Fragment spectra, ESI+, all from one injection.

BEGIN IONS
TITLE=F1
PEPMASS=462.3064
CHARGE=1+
237.1850 28 C15H25O2+
219.1744 87 C15H23O+
201.1636 9 C15H21+
169.1223 7 C10H17O2+
167.1431 100 C11H19O+
161.1320 7 C12H17+
159.1165 6 C12H15+
155.1067 4
151.1119 6 C10H15O+
149.1326 17
147.1165 8 C11H15+
145.1009 10 C11H13+
143.1067 58 C8H15O2+
135.1172 3
133.1013 33 C10H13+
127.1120 6 C8H15O+
127.0757 4 C7H11O2+
125.0963 22 C8H13O+
123.1171 3
121.1014 6 C9H13+
119.0859 3
109.1018 6 C8H13+
107.0857 5 C8H11+
105.0705 3
95.0861 7 C7H11+
83.0861 4
81.0704 6 C6H9+
71.0499 10 C4H7O+
END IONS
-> C23H44NO8+; most likely C23H40O8 as [M+NH4]+. No structure assigned. It comes off at 5.1 min.

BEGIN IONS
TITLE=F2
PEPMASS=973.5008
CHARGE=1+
595.3591 8
437.3415 100 C30H45O2+
419.3301 55 C30H43O+
407.3285 8
379.3013 12 C27H39O+
271.2060 7 C19H27O+
243.1752 7 C17H23O+
231.1740 11 C16H23O+
207.1742 20 C14H23O+
203.1793 12 C15H23+
203.1434 10 C14H19O+
201.1642 8 C15H21+
191.1792 6 C14H23+
189.1640 26 C14H21+
175.1479 9 C13H19+
163.0595 15 C6H11O5+
159.0289 11 C6H7O5+
149.1325 16
147.1166 10 C11H15+
145.0493 12 C6H9O4+
141.0181 54 C6H5O4+
135.1170 9 C10H15+
121.1018 6 C9H13+
109.1012 7 C8H13+
97.0287 8 C5H5O2+
95.0857 9 C7H11+
91.0394 7 C3H7O3+
85.0290 13 C4H5O2+
END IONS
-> Tentatively CC1(COC2OC(CO)C(O)C(O)C2O)CC(=O)C2(C)CCC3(C)C(=CCC4C5(C)CCC(OC6OC(C(=O)O)C(O)C(O)C6OC6OC(CO)C(O)C(O)C6O)C(C)(CO)C5CCC43C)C2C1 or a related isomer (C48H76O20, [M+H]+). It comes off at 5.1 min.

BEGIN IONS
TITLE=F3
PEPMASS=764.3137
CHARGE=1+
674.2030 4
517.1850 4
387.1437 66 C21H23O7+
369.1314 6
355.1172 13 C20H19O6+
327.1240 5 C19H19O5+
263.0919 21 C14H15O5+
220.1158 3
219.1010 5 C13H15O3+
209.0810 8 C11H13O4+
205.0859 4 C12H13O3+
203.0708 5 C12H11O3+
202.7957 3
191.0703 100 C11H11O3+
181.0498 14 C9H9O4+
179.0700 8 C10H11O3+
175.0753 7 C11H11O2+
167.0703 10 C9H11O3+
163.0754 5 C10H11O2+
151.0391 47 C8H7O3+
141.8462 3
137.0595 14 C8H9O2+
131.0496 3
79.9798 2
END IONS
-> Tentatively COc1cc(C2OC(c3cc(OC)c(OC(CO)C(O)c4ccc(OC5OC(CO)C(O)C(O)C5O)c(OC)c4)c(OC)c3)C3COCC23)ccc1O or a related isomer (C37H46O16, [M+NH4]+). It comes off at 5.1 min.

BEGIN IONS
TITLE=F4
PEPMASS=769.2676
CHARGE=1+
769.2656 100 C37H46NaO16+ precursor
753.0641 7
746.3301 8
680.2736 7
607.2170 19
410.1335 11 C21H23NaO7+•
381.1176 6
365.1207 14 C16H22NaO8+
351.1056 11 C15H20NaO8+
336.9053 7
336.8723 11
331.3126 7
317.2378 6
54.0027 4
END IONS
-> Tentative composition C37H46NaO16+. It comes off at 5.1 min.

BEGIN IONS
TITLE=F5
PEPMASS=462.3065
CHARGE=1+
316.2681 6
266.8664 5
251.0899 8
249.1008 5
237.1849 26 C15H25O2+
228.9438 5
219.1745 99 C15H23O+
201.1633 14 C15H21+
177.8568 5
172.1661 5
169.1227 8 C10H17O2+
167.1429 100 C11H19O+
159.1169 13 C12H15+
151.1119 6 C10H15O+
149.1321 24
147.1167 10 C11H15+
145.1010 6 C11H13+
143.1068 71 C8H15O2+
136.0614 5
133.1014 40 C10H13+
131.0860 5 C10H11+
125.0962 25 C8H13O+
121.1016 9 C9H13+
119.0856 5 C9H11+
109.1014 8 C8H13+
95.0860 8 C7H11+
81.0705 9 C6H9+
71.0498 11 C4H7O+
END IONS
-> C23H44NO8+; most likely C23H40O8 as [M+NH4]+. No structure assigned. It comes off at 5.1 min.

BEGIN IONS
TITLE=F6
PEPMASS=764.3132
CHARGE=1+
746.2590 8
566.4388 6
435.1017 5
387.1433 53 C21H23O7+
369.1323 32 C21H21O6+
357.1300 6
355.1167 15 C20H19O6+
337.1054 9
336.8689 8
327.1220 7 C19H19O5+
263.0914 25 C14H15O5+
244.2276 6 C14H30NO2+
233.0801 7 C13H13O4+
209.0810 9 C11H13O4+
205.0859 6 C12H13O3+
203.0701 8 C12H11O3+
191.0703 100 C11H11O3+
181.0496 15 C9H9O4+
179.0709 5 C10H11O3+
167.0700 14 C9H11O3+
165.0546 8 C9H9O3+
151.0391 38 C8H7O3+
147.0439 9 C9H7O2+
137.0595 20 C8H9O2+
END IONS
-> Tentatively COc1cc(C2OC(c3cc(OC)c(OC(CO)C(O)c4ccc(OC5OC(CO)C(O)C(O)C5O)c(OC)c4)c(OC)c3)C3COCC23)ccc1O or a related isomer (C37H46O16, [M+NH4]+). It comes off at 5.0 min.

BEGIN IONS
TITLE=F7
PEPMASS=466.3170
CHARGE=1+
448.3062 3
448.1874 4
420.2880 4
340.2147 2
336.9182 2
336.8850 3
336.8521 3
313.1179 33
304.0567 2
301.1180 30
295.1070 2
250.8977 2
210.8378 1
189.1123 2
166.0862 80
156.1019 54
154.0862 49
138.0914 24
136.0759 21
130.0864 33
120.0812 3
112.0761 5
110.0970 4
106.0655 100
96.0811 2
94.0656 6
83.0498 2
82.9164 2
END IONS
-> Formula candidates: C26H44NO6+ 0.87. If C26H44NO6+: assigned ions: 166.0862 C9H12NO2+, 156.1019 C8H14NO2+, 154.0862 C8H12NO2+, 138.0914 C8H12NO+, 136.0759 C8H10NO+, 130.0864 C6H12NO2+, 112.0761 C6H10NO+, 106.0655 C7H8N+, 94.0656 C6H8N+. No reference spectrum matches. It comes off at 5.1 min.

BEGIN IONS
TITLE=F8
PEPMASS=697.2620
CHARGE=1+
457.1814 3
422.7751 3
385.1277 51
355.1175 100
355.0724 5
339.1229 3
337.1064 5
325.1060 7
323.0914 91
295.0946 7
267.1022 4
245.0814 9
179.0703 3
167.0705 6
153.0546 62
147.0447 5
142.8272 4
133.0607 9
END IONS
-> Formula candidates: C38H42NaO11+ 0.19. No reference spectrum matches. It comes off at 5.2 min.

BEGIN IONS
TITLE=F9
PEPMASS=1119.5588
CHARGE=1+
455.3510 45 C30H47O3+
437.3410 100 C30H45O2+
425.3419 8 C29H45O2+
419.3304 33 C30H43O+
409.3452 17 C29H45O+
407.3294 9 C29H43O+
397.3092 10 C27H41O2+
379.2985 8 C27H39O+
247.1689 8 C16H23O2+
231.1733 10
219.1743 12 C15H23O+
215.1793 9 C16H23+
207.1748 15 C14H23O+
205.1585 10 C14H21O+
203.1793 20 C15H23+
201.1631 14 C15H21+
193.1588 9 C13H21O+
189.1634 21 C14H21+
175.1480 12 C13H19+
163.0598 9 C6H11O5+
161.1326 10 C12H17+
149.1321 16
147.0651 12 C6H11O4+
145.0497 9 C6H9O4+
141.0180 15 C6H5O4+
129.0547 15 C6H9O3+
95.0861 8 C7H11+
85.0289 28 C4H5O2+
END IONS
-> Tentatively Lablaboside B, CC1OC(OC2C(OC3C(OC4CCC5(C)C(CCC6(C)C5CC=C5C7CC(C)(C)CCC7(C(=O)OC7OC(CO)C(O)C(O)C7O)CCC56C)C4(C)CO)OC(C(=O)O)C(O)C3O)OC(CO)C(O)C2O)C(O)C(O)C1O or a related isomer (C54H86O24, [M+H]+). It comes off at 5.1 min.

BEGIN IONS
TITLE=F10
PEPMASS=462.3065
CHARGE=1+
421.0555 5
310.0717 4
300.0948 20
237.1853 28 C15H25O2+
219.1743 100 C15H23O+
201.1638 17 C15H21+
169.1222 11 C10H17O2+
167.1431 62 C11H19O+
161.1323 6 C12H17+
159.1166 10 C12H15+
151.1116 8 C10H15O+
149.1330 25
147.1169 9 C11H15+
145.1014 12 C11H13+
143.1066 60 C8H15O2+
135.1169 5 C10H15+
133.1012 42 C10H13+
127.1121 6 C8H15O+
125.0962 25 C8H13O+
121.1014 11 C9H13+
119.0859 5 C9H11+
109.1013 10 C8H13+
107.0858 14 C8H11+
105.0698 7 C8H9+
95.0861 11 C7H11+
93.0702 7 C7H9+
81.0705 17 C6H9+
71.0498 11 C4H7O+
END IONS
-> C23H44NO8+; most likely C23H40O8 as [M+NH4]+. No structure assigned. It comes off at 5.0 min.

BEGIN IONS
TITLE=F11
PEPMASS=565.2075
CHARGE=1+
549.1846 6
355.1168 8 C20H19O6+
352.3341 6
351.1206 9
339.1227 42 C20H19O5+
336.8828 8
336.8502 11
333.2559 6
319.0949 10
317.0654 100 C16H13O7+
309.1084 7
307.0960 19 C19H15O4+
293.0836 7
273.1805 7
181.0485 8
167.0697 19 C9H11O3+
161.0596 13 C10H9O2+
153.0546 28 C8H9O3+
151.0394 7 C8H7O3+
127.0392 7 C6H7O3+
97.9198 7
97.0292 6 C5H5O2+
85.0288 7 C4H5O2+
END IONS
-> Tentative composition C31H33O10+. A better scan would help confirm this. It comes off at 5.1 min.

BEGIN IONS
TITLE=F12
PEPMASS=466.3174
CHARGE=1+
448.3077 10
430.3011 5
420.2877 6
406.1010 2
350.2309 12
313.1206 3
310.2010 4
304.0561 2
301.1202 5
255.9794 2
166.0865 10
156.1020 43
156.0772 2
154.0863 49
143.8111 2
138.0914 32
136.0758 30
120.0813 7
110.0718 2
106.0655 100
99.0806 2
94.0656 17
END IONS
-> Formula candidates: C26H44NO6+ 0.84. If C26H44NO6+: assigned ions: 448.3077 C26H42NO5+, 166.0865 C9H12NO2+, 156.1020 C8H14NO2+, 154.0863 C8H12NO2+, 138.0914 C8H12NO+, 136.0758 C8H10NO+, 120.0813 C8H10N+, 106.0655 C7H8N+, 94.0656 C6H8N+. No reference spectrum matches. It comes off at 5.2 min.

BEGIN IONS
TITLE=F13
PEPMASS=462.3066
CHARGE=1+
444.2166 6
382.2588 11 C21H36NO5+
364.2491 17 C21H34NO4+
308.2211 6
290.2110 5
237.1846 19 C15H25O2+
219.1743 78 C15H23O+
201.1643 10 C15H21+
169.1224 6 C10H17O2+
167.1431 100 C11H19O+
161.1325 3
159.1169 5 C12H15+
151.1118 4 C10H15O+
149.1325 16
147.1168 8 C11H15+
145.1005 3
143.1066 44 C8H15O2+
133.1012 33 C10H13+
127.1119 6 C8H15O+
125.0963 19 C8H13O+
121.1014 6 C9H13+
109.1015 7 C8H13+
107.0856 4 C8H11+
105.0702 3
95.0860 6 C7H11+
93.0703 4 C7H9+
81.0706 6 C6H9+
71.0498 9 C4H7O+
END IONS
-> C23H44NO8+; most likely C23H40O8 as [M+NH4]+. No structure assigned. It comes off at 5.2 min.

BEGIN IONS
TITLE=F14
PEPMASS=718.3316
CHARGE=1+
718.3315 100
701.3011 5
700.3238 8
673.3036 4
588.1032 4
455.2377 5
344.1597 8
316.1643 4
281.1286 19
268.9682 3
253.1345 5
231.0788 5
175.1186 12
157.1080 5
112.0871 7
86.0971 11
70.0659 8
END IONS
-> Neutral losses: H2O to 700.3238. By mass alone: 157.1080 C6H13N4O+, 86.0971 C5H12N+, 70.0659 C4H8N+. Formula candidates: C26H49N9NaO13+ 0.13. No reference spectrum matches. It comes off at 5.2 min.

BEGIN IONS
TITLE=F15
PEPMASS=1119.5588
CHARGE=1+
455.3521 50 C30H47O3+
437.3414 100 C30H45O2+
425.3404 8 C29H45O2+
419.3306 36 C30H43O+
409.3459 15 C29H45O+
407.3323 10 C29H43O+
397.3082 14
231.1738 14 C16H23O+
219.1746 14 C15H23O+
213.1633 8 C16H21+
207.1738 15 C14H23O+
205.1586 14 C14H21O+
203.1792 22 C15H23+
201.1639 12 C15H21+
193.1586 10 C13H21O+
189.1637 21 C14H21+
177.1640 8 C13H21+
175.1481 12 C13H19+
163.0599 10 C6H11O5+
161.1326 9 C12H17+
149.1326 13
147.1165 11 C11H15+
147.0654 10 C6H11O4+
141.0180 14 C6H5O4+
129.0546 17 C6H9O3+
109.1018 9 C8H13+
95.0861 9 C7H11+
85.0289 30 C4H5O2+
END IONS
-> Tentatively Lablaboside B, CC1OC(OC2C(OC3C(OC4CCC5(C)C(CCC6(C)C5CC=C5C7CC(C)(C)CCC7(C(=O)OC7OC(CO)C(O)C(O)C7O)CCC56C)C4(C)CO)OC(C(=O)O)C(O)C3O)OC(CO)C(O)C2O)C(O)C(O)C1O or a related isomer (C54H86O24, [M+H]+). It comes off at 5.1 min.

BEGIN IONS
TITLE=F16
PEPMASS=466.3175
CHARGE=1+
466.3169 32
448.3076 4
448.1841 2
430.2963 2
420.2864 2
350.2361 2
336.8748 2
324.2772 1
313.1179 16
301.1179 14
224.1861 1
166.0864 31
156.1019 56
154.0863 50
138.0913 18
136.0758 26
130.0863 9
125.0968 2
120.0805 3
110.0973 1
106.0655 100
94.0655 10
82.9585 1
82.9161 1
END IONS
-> Formula candidates: C26H44NO6+ 0.80. If C26H44NO6+: assigned ions: 448.3076 C26H42NO5+, 166.0864 C9H12NO2+, 156.1019 C8H14NO2+, 154.0863 C8H12NO2+, 138.0913 C8H12NO+, 136.0758 C8H10NO+, 130.0863 C6H12NO2+, 106.0655 C7H8N+, 94.0655 C6H8N+. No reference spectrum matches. It comes off at 5.1 min.

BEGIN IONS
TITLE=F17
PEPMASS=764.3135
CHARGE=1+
639.2448 5 C34H39O12+
387.1440 46 C21H23O7+
376.9526 5
369.1340 11 C21H21O6+
355.1178 19 C20H19O6+
267.7165 5
263.0916 19 C14H15O5+
235.0982 4
209.0814 10 C11H13O4+
205.0850 6
191.0702 100 C11H11O3+
181.0499 8 C9H9O4+
179.0705 11 C10H11O3+
167.0698 12 C9H11O3+
161.0599 7 C10H9O2+
159.0798 4 C11H11O+
151.9407 4
151.0392 45 C8H7O3+
147.0441 21 C9H7O2+
137.0597 18 C8H9O2+
131.0496 5 C9H7O+
104.1326 5
END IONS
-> Tentatively COc1cc(C2OC(c3cc(OC)c(OC(CO)C(O)c4ccc(OC5OC(CO)C(O)C(O)C5O)c(OC)c4)c(OC)c3)C3COCC23)ccc1O or a related isomer (C37H46O16, [M+NH4]+). Class: Lignan glycosides. It comes off at 5.0 min.

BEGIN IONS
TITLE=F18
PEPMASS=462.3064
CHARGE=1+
462.3012 4 C23H44NO8+ precursor
364.2473 6 C21H34NO4+
339.1802 3
237.1847 22 C15H25O2+
219.1744 83 C15H23O+
201.1634 15 C15H21+
169.1223 6 C10H17O2+
167.1431 100 C11H19O+
161.1325 4 C12H17+
159.1172 4 C12H15+
151.1113 5 C10H15O+
149.1327 21
147.1168 8 C11H15+
145.1013 6 C11H13+
143.1068 52 C8H15O2+
133.1013 24 C10H13+
127.1119 5 C8H15O+
127.0753 5 C7H11O2+
125.0963 19 C8H13O+
121.1014 7 C9H13+
119.0858 4
109.1013 4 C8H13+
107.0858 6 C8H11+
105.0699 3
95.0860 6 C7H11+
93.0701 5 C7H9+
81.0705 6 C6H9+
71.0499 10 C4H7O+
END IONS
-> C23H44NO8+; most likely C23H40O8 as [M+NH4]+. No structure assigned. It comes off at 5.1 min.

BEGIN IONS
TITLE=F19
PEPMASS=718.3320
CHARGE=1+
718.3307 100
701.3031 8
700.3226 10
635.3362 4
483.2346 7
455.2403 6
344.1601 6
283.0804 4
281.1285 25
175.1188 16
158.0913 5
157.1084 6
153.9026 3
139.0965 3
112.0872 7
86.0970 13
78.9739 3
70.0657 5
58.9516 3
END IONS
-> Neutral losses: H2O to 700.3226. By mass alone: 157.1084 C6H13N4O+, 86.0970 C5H12N+, 70.0657 C4H8N+. Formula: undetermined. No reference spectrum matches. It comes off at 5.2 min.

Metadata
Sample origin: Crotalaria sagittalis
Acquired on: Orbitrap Fusion
Sample: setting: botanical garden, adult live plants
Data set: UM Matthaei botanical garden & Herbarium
Keywords: Plant peptides
Repository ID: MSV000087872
